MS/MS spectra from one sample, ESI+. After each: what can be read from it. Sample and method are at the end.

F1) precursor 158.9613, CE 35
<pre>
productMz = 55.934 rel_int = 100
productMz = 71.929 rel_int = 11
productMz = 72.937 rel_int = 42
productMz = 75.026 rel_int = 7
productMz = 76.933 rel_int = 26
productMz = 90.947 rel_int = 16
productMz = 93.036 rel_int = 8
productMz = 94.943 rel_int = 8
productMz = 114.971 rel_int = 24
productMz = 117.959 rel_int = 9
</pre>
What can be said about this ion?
Likely iron adduct ion: FeC3H5NO3+. RT = 464 s

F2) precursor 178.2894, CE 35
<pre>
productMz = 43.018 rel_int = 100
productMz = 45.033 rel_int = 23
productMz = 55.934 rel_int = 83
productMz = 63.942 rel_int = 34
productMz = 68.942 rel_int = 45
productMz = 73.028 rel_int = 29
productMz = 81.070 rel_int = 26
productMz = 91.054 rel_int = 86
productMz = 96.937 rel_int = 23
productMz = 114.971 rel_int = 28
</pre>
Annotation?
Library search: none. Formula: undetermined. RT = 464 s

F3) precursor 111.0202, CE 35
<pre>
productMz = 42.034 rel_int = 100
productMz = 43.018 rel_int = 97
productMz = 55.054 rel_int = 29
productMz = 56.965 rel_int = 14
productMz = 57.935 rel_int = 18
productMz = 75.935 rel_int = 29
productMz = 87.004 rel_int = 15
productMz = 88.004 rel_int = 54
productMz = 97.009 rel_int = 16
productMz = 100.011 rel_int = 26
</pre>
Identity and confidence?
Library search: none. Formula: undetermined. By mass alone: 43.018 C2H3O+. RT = 465 s

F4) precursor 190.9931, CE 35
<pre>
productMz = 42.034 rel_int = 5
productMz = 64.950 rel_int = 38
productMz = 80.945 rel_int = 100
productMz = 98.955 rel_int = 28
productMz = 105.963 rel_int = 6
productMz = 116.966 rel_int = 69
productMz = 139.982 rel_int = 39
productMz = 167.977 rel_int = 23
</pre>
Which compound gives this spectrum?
Reads as inorganic or metal-containing ion. RT = 466 s

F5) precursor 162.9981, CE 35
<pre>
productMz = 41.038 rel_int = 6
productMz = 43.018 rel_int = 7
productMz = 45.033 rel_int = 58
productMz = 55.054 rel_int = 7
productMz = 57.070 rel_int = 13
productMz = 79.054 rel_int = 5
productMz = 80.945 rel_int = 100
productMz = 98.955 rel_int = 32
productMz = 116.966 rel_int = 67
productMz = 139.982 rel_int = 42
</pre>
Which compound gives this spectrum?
Reads as inorganic or metal-containing ion. RT = 467 s

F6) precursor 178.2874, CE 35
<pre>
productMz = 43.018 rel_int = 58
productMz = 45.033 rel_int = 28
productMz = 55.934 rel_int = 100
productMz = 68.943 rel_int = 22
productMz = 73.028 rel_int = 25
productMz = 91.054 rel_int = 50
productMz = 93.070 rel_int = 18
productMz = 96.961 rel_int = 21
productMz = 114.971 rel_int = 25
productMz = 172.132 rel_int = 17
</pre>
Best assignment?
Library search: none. Formula: undetermined. RT = 467 s

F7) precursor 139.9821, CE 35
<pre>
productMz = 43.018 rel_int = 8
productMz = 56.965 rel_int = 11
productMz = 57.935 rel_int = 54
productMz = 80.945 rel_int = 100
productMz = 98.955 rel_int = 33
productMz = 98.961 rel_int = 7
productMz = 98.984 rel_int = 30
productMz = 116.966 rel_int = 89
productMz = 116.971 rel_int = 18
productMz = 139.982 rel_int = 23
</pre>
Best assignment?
Reads as inorganic or metal-containing ion. RT = 467 s

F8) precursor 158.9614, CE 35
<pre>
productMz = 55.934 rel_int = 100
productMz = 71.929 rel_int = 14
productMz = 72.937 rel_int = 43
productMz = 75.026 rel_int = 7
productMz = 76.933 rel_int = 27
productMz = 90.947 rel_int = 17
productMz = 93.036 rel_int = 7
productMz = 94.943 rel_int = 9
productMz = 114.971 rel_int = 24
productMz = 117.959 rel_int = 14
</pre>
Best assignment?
Likely iron adduct ion: FeC3H5NO3+. RT = 468 s

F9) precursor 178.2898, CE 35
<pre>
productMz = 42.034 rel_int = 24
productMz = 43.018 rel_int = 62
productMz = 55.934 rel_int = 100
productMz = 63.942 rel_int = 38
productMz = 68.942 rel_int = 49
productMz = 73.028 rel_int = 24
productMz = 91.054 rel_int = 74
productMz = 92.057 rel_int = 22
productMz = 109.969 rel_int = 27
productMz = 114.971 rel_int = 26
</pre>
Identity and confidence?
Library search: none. Formula: undetermined. RT = 468 s

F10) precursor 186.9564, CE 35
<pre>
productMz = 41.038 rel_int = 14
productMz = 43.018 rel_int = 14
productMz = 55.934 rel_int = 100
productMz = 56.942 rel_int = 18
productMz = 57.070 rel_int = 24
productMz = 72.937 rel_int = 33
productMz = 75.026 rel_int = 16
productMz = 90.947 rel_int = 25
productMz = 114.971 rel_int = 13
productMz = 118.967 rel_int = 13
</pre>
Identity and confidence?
Reads as inorganic or metal-containing ion. RT = 468 s

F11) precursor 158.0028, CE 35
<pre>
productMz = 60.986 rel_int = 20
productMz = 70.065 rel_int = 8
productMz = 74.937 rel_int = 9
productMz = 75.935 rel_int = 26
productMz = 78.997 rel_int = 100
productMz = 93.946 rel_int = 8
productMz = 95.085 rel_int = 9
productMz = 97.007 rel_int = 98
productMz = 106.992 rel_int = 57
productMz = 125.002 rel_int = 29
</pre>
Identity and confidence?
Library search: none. Formula: undetermined. RT = 469 s

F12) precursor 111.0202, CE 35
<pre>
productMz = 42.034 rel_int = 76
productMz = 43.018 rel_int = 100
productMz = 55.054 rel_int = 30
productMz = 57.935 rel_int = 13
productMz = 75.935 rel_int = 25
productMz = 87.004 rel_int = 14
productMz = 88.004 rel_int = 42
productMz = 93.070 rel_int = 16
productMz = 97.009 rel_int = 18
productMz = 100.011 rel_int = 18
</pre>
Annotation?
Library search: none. Formula: undetermined. By mass alone: 43.018 C2H3O+. RT = 469 s

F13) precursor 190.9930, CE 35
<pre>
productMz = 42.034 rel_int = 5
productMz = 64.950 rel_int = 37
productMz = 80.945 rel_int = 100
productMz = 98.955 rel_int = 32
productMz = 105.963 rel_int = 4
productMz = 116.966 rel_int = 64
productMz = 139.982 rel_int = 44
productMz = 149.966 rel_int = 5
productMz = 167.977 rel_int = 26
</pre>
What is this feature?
Reads as inorganic or metal-containing ion. RT = 470 s

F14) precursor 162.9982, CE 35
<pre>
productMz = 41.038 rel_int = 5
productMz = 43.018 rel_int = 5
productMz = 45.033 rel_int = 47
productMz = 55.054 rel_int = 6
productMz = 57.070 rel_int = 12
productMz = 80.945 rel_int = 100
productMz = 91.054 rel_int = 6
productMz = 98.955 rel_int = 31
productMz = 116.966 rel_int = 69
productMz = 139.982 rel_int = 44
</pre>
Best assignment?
Reads as inorganic or metal-containing ion. RT = 470 s

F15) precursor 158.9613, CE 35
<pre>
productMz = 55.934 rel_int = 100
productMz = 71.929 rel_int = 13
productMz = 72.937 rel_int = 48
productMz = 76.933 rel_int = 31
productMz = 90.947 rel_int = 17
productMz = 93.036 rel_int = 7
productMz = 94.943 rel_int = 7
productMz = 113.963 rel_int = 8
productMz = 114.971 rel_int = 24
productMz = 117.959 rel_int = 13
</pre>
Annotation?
Reads as inorganic or metal-containing ion. RT = 471 s

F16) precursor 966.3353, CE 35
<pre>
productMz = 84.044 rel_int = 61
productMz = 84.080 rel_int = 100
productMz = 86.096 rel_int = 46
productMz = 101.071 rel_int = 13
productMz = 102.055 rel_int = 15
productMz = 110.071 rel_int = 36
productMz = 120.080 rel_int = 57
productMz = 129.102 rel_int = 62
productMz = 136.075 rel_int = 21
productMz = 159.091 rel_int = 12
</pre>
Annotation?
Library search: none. Formula: undetermined. By mass alone: 159.091 C10H11N2+, 136.075 C8H10NO+, 129.102 C6H13N2O+, 120.080 C8H10N+, 110.071 C5H8N3+, 102.055 C4H8NO2+, 101.071 C4H9N2O+, 86.096 C5H12N+, 84.080 C5H10N+, 84.044 C4H6NO+. Often a marker: 136.075 (tyrosine immonium), 120.080 (phenylalanine immonium), 110.071 (histidine immonium); isomers are possible. RT = 471 s

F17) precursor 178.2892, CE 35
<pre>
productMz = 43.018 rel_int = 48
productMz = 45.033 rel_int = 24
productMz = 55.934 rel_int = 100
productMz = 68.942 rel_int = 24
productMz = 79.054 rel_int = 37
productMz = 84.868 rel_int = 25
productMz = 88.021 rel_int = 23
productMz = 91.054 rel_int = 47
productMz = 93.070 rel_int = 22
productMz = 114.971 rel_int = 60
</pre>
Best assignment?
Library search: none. Formula: undetermined. RT = 472 s

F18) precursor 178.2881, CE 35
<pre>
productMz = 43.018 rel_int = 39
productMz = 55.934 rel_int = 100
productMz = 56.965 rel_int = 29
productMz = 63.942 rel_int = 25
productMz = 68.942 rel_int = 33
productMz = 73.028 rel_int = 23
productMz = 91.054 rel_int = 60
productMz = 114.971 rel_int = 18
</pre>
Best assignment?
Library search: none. Formula: undetermined. RT = 473 s

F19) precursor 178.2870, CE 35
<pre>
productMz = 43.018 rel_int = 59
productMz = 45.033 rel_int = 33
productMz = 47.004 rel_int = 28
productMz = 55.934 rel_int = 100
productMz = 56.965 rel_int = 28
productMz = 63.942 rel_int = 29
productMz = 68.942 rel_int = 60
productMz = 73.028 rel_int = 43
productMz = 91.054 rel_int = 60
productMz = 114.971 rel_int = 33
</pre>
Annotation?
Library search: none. Formula: undetermined. RT = 474 s

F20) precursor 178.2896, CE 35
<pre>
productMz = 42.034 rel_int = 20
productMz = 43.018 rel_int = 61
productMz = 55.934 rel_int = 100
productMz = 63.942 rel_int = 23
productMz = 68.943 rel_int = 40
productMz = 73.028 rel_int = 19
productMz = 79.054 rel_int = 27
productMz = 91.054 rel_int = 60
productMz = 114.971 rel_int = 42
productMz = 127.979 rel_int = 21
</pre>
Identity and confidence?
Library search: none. Formula: undetermined. RT = 476 s

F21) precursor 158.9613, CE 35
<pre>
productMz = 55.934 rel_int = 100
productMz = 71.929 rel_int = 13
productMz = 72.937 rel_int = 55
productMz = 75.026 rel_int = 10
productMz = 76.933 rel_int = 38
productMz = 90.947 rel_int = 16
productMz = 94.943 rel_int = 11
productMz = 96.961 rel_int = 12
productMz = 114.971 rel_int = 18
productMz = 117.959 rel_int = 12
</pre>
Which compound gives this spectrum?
Reads as inorganic or metal-containing ion. RT = 476 s

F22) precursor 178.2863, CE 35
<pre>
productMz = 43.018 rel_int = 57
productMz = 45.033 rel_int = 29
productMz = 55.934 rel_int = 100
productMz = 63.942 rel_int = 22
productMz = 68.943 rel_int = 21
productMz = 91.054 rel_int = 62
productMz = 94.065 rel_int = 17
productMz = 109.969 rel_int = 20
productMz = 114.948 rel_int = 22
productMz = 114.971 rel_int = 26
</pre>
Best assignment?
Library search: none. Formula: undetermined. RT = 477 s

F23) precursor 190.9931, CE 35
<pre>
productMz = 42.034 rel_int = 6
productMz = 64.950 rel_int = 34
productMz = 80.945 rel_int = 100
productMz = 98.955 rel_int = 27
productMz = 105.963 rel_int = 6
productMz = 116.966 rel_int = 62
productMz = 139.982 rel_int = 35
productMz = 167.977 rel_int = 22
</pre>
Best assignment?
Reads as inorganic or metal-containing ion. RT = 479 s

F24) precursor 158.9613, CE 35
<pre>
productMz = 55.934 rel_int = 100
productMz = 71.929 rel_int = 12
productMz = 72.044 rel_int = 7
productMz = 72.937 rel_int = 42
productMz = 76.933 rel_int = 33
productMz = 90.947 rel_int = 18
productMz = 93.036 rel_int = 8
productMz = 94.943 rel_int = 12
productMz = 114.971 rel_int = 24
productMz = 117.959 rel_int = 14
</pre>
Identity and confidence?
Likely iron adduct ion: FeC3H5NO3+. RT = 479 s

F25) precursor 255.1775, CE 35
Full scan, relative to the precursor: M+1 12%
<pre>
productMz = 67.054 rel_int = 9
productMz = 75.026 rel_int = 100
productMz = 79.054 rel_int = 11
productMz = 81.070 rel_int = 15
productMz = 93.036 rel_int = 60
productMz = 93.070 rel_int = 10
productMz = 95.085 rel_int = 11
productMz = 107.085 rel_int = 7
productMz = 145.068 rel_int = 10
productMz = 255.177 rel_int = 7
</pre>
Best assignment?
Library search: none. Tentative formulas, best first: C15H27OS+ (score 0.52, explains 94%). Assuming C15H27OS+: fragment formulas: 145.068 C7H13OS+, 107.085 C8H11+, 95.085 C7H11+, 93.070 C7H9+, 93.036 C3H9OS+, 81.070 C6H9+, 79.054 C6H7+, 75.026 C3H7S+, 67.054 C5H7+. RT = 480 s

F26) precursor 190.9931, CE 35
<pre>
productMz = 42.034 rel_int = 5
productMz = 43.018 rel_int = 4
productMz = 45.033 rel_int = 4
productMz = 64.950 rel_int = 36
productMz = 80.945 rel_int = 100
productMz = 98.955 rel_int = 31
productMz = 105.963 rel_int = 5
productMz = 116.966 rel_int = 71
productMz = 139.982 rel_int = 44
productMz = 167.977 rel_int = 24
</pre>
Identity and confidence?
Reads as inorganic or metal-containing ion. RT = 482 s

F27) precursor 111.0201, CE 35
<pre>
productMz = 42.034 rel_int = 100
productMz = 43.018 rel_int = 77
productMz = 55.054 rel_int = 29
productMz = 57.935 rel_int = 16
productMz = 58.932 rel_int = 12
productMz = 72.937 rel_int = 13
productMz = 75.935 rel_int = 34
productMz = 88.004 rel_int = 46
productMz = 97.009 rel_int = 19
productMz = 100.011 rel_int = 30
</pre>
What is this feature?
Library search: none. Formula: undetermined. By mass alone: 43.018 C2H3O+. RT = 482 s

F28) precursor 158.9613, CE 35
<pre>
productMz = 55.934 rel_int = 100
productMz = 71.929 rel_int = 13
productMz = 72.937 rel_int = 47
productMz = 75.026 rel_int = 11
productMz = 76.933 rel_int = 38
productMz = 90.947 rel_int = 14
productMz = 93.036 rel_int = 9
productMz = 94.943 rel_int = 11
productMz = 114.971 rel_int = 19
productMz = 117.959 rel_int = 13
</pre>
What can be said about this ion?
Likely iron adduct ion: FeC3H5NO3+. RT = 482 s

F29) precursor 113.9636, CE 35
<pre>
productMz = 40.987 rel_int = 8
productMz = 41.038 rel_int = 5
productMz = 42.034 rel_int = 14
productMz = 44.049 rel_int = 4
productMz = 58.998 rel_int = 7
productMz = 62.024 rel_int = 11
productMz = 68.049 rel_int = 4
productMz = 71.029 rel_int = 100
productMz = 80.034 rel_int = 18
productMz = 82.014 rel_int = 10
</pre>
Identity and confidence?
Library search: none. Formula: undetermined. RT = 483 s

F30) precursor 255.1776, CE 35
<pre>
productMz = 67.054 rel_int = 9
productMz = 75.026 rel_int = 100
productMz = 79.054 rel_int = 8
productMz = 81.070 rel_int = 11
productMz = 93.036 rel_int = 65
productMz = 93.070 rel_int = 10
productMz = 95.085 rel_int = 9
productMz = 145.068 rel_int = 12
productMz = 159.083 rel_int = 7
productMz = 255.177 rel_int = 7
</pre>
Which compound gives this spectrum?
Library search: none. Tentative formulas, best first: C15H27OS+ (score 0.69, explains 96%). Assuming C15H27OS+: assigned ions: 159.083 C8H15OS+, 145.068 C7H13OS+, 95.085 C7H11+, 93.070 C7H9+, 93.036 C3H9OS+, 81.070 C6H9+, 79.054 C6H7+, 75.026 C3H7S+, 67.054 C5H7+. RT = 483 s

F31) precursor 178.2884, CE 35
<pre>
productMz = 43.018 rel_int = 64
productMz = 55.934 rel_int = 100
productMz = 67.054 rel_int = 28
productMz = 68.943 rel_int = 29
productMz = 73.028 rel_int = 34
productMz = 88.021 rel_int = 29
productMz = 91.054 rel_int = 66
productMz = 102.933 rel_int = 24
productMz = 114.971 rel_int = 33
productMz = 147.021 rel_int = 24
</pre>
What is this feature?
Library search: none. Formula: undetermined. RT = 485 s

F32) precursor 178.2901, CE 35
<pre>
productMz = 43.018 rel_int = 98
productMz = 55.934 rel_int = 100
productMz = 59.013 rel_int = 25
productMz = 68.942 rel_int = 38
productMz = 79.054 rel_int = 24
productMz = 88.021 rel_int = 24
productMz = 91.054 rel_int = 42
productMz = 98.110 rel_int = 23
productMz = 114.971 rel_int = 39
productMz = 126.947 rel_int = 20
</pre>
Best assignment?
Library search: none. Formula: undetermined. RT = 487 s

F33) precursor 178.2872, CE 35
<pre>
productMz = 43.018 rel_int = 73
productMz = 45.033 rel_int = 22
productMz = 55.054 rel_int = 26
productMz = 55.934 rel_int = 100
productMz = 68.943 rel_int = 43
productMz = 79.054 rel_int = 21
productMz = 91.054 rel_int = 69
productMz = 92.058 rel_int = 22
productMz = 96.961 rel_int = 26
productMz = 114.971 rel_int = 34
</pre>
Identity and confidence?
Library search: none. Formula: undetermined. RT = 488 s

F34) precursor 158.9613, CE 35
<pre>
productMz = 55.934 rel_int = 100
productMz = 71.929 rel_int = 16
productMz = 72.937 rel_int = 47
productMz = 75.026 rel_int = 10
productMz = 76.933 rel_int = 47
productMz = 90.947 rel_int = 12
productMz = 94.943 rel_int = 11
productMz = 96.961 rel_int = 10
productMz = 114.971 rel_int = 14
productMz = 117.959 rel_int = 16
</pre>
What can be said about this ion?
Likely iron adduct ion: FeC3H5NO3+. RT = 488 s

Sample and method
Species: Homo sapiens
Mass spectrometer: Thermo Orbitrap Fusion Lumos Tribrid
Time: day 28 after CAR T infusion
Method: reversed-phase positive
Clinical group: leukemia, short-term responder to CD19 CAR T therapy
Material: bone marrow serum
Treatment: CD19 CAR T cell therapy
This injection: sample source: Bone marrow serum
Title: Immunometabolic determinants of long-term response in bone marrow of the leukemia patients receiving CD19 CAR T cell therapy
